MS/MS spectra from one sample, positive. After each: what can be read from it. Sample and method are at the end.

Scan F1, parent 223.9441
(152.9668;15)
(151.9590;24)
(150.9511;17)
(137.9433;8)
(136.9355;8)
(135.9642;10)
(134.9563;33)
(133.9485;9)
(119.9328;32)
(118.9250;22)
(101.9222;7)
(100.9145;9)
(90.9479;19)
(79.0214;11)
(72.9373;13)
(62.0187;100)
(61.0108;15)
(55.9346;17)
Reads as inorganic or metal-containing ion. (p = 0.80). Retention time: 129 s.

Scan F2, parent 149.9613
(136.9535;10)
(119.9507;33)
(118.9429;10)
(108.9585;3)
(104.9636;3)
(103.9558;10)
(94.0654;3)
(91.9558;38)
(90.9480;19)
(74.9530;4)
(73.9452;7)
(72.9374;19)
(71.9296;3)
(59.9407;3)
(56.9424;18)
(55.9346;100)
Reads as inorganic or metal-containing ion. (p = 0.80). Retention time: 130 s.

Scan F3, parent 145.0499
(130.9820;100)
(127.0392;17) (C6H7O3+ loss of H2O)
(116.9972;8)
(116.9664;39)
(99.0443;97) (C5H7O2+ loss of CH2O2)
(98.9558;8)
(85.0286;98) (C4H5O2+ loss of C2H4O2)
(84.9599;58)
(83.0130;14) (C4H3O2+ loss of C2H6O2)
(81.0337;13) (C5H5O+ loss of CH2O2 + H2O)
(80.9453;21)
(72.9373;9)
(71.0494;33) (C4H7O+ loss of C2H2O3)
(64.9504;8)
(57.0337;21) (C3H5O+ loss of C3H4O3)
(56.9650;18)
(55.0181;11) (C3H3O+ loss of C3H6O3)
(53.0387;21) (C4H5+ loss of C2H4O4)
Ion formula C6H9O4+; adduct and structure open. (p = 1.00). Retention time: 130 s.

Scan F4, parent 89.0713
(89.0711;100) (precursor)
(72.9373;8)
(72.0446;57) (C3H6NO+ loss of NH3)
(60.9579;8)
(57.9350;4)
(56.9424;15)
(55.9346;5)
(53.0136;6)
Likely formula C3H8N2O ([M+H]+, ion C3H9N2O+). (p = 0.82). Retention time: 133 s.
Structure candidates for C3H8N2O [M+H]+, most likely first: 1,1-Dimethylurea, CN(C)C(N)=O: 15%; ethylurea, CCNC(N)=O: 8%; alaninamide, CC(N)C(N)=O: 6%; beta-alaninamide, NCCC(N)=O: 5%; something else: 66%

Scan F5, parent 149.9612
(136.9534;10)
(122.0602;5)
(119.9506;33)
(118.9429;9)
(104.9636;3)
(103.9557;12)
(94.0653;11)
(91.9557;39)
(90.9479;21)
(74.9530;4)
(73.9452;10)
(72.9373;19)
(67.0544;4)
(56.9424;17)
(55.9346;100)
Reads as inorganic or metal-containing ion. (p = 0.80). Retention time: 133 s.

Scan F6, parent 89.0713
(89.0711;100) (precursor)
(72.9373;10)
(72.0445;66) (C3H6NO+ loss of NH3)
(65.0673;3)
(61.9084;3)
(60.9578;6)
(57.9351;4)
(56.9424;13)
(55.9346;5)
(53.0590;3)
Likely formula C3H8N2O ([M+H]+, ion C3H9N2O+). (p = 0.82). Retention time: 135 s.
Structure candidates for C3H8N2O [M+H]+, most likely first: 1,1-Dimethylurea, CN(C)C(N)=O: 15%; ethylurea, CCNC(N)=O: 8%; alaninamide, CC(N)C(N)=O: 6%; beta-alaninamide, NCCC(N)=O: 5%; something else: 66%

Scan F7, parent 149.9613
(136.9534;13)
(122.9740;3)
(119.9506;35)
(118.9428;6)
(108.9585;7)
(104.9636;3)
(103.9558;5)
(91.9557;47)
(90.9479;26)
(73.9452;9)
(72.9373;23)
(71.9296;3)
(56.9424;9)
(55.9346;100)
Reads as inorganic or metal-containing ion. (p = 0.80). Retention time: 136 s.

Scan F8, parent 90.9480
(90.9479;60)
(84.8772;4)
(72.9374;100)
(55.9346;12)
Probably not a sample metabolite as such: iron adduct ion, FeH3O2+. A better scan would help confirm this. (p = 0.92). Retention time: 137 s.

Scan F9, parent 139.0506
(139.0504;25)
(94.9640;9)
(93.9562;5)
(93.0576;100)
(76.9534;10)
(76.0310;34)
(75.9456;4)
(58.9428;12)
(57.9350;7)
Likely formula C6H6N2O2 ([M+H]+, ion C6H7N2O2+). Retention time: 137 s.

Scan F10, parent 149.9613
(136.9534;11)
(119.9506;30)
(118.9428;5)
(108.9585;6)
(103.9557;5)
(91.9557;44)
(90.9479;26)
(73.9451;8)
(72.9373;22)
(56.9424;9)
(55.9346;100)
Reads as inorganic or metal-containing ion. (p = 0.80). Retention time: 139 s.

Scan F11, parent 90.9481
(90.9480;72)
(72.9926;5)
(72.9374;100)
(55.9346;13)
Probably not a sample metabolite as such: iron adduct ion, FeH3O2+. A better scan would help confirm this. (p = 0.92). Retention time: 140 s.

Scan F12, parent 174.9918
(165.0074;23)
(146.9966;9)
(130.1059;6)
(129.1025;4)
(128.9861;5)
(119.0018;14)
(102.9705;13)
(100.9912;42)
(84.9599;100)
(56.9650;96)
Probably not a sample metabolite as such: calcium adduct ion, CaC4H7O5+. (p = 0.93). Retention time: 141 s.

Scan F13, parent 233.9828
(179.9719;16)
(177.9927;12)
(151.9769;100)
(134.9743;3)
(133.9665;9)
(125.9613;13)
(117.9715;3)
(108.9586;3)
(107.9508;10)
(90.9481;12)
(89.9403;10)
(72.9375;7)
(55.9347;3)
Reads as inorganic or metal-containing ion. (p = 0.80). Retention time: 144 s.

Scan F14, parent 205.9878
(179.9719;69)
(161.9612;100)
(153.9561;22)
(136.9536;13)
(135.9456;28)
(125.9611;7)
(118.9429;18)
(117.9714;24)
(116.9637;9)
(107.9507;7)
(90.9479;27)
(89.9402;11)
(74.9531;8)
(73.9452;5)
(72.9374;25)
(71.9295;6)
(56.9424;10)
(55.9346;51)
Reads as inorganic or metal-containing ion. (p = 0.80). Retention time: 144 s.

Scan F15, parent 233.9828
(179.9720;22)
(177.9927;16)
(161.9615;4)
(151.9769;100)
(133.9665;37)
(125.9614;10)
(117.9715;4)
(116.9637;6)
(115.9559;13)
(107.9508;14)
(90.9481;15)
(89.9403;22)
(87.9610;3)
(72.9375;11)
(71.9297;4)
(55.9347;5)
Reads as inorganic or metal-containing ion. (p = 0.80). Retention time: 147 s.

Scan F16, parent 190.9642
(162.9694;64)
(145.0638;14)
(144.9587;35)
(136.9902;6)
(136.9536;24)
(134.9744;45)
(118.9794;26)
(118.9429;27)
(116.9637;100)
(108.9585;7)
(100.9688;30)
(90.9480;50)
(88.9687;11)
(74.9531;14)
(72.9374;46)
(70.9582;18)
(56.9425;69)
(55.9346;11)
Reads as inorganic or metal-containing ion. (p = 0.80). Retention time: 147 s.

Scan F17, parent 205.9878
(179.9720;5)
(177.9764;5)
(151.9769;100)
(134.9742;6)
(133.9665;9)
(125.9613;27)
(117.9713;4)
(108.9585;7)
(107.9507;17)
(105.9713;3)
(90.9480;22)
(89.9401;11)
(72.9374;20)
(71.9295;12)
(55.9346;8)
Reads as inorganic or metal-containing ion. (p = 0.80). Retention time: 147 s.

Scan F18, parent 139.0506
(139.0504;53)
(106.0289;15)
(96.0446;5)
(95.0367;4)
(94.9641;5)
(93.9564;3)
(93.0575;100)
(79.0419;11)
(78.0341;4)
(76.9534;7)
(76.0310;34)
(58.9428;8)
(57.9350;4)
Ion formula C6H7N2O2+; adduct and structure open. Retention time: 147 s.

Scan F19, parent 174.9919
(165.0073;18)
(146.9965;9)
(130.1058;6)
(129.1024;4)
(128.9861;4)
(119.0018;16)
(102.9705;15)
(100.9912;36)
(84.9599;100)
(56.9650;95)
Probably not a sample metabolite as such: calcium adduct ion, CaC4H7O5+. (p = 0.93). Retention time: 148 s.

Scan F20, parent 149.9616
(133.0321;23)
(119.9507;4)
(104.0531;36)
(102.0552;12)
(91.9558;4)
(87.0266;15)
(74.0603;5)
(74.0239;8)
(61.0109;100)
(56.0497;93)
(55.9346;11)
Reads as inorganic or metal-containing ion. A better scan would help confirm this. (p = 0.71). Retention time: 149 s.

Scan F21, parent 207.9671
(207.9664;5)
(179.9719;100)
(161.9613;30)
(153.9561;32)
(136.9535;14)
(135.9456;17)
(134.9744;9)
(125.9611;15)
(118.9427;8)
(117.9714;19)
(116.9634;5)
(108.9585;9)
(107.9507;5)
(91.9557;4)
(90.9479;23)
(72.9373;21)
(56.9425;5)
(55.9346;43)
Reads as inorganic or metal-containing ion. (p = 0.80). Retention time: 150 s.

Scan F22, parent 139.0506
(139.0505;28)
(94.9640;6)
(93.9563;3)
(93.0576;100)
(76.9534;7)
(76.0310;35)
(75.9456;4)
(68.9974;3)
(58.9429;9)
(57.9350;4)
Likely formula C6H6N2O2 ([M+H]+, ion C6H7N2O2+). Retention time: 150 s.

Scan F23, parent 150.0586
(136.9535;6)
(133.0321;27) (C5H9O2S+ loss of NH3)
(119.9507;17)
(108.9586;3)
(104.0531;39) (C4H10NS+ loss of CH2O2)
(102.0552;12) (C4H8NO2+ loss of CH4S)
(91.9558;25)
(90.9480;13)
(87.0265;14) (C4H7S+ loss of CH5NO2)
(74.0603;6) (C3H8NO+ loss of C2H4OS)
(74.0239;8) (C2H4NO2+ loss of C3H8S)
(73.9452;5)
(72.9374;13)
(61.0109;100) (C2H5S+ loss of C3H7NO2)
(56.9424;6)
(56.0497;95) (C3H6N+ loss of C2H6O2S)
(55.9346;52)
[M+H]+ of C5H11NO2S, probably Methionine, CSCCC(N)C(=O)O. (p = 0.82). Retention time: 151 s.
Structure candidates for C5H11NO2S [M+H]+, most likely first: Methionine, CSCCC(N)C(=O)O: 82%; something else: 18%

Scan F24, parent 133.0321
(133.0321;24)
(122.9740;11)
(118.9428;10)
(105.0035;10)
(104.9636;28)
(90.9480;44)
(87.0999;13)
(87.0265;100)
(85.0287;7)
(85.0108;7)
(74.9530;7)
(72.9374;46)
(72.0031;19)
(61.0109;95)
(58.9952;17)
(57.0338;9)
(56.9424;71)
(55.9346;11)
Ion formula C5H9O2S+; adduct and structure open. A better scan would help confirm this. Retention time: 152 s.

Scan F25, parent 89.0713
(89.0712;100) (precursor)
(72.9374;10)
(72.0447;50) (C3H6NO+ loss of NH3)
(60.9579;9)
(56.9425;6)
(55.9347;4)
(53.0136;6)
Likely formula C3H8N2O ([M+H]+, ion C3H9N2O+). (p = 0.82). Retention time: 152 s.
Structure candidates for C3H8N2O [M+H]+, most likely first: 1,1-Dimethylurea, CN(C)C(N)=O: 15%; ethylurea, CCNC(N)=O: 8%; alaninamide, CC(N)C(N)=O: 6%; beta-alaninamide, NCCC(N)=O: 5%; something else: 66%

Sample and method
Sample origin: Mus musculus
Mass spectrometer: Orbitrap ID-X
Preparation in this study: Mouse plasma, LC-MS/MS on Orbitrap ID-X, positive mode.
Material: plasma
Treatment: Bothrops atrox venom
Method: positive mode, Orbitrap ID-X
Time: 3 h
Title: Snake Metabolomics bothrops Daboia
